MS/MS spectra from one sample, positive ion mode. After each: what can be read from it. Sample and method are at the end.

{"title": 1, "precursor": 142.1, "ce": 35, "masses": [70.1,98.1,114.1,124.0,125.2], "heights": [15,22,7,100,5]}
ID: The ion is C6H12N3O+. A better scan would help confirm this. It comes off at 15.1 min.

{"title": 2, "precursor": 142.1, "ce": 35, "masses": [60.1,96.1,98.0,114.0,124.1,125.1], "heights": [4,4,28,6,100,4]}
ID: The ion is C6H12N3O+. A better scan would help confirm this. It comes off at 15.2 min.

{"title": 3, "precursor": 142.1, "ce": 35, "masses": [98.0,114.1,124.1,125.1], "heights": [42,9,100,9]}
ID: The ion is C6H12N3O+. A better scan would help confirm this. It comes off at 15.2 min.

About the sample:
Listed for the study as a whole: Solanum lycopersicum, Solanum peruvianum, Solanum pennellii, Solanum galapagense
MS platform: LTQ-FT (Thermo Fisher Scientific)
This injection: cultivar: LA3858; organism: Solanum peruvianum; tissue: fruit
Data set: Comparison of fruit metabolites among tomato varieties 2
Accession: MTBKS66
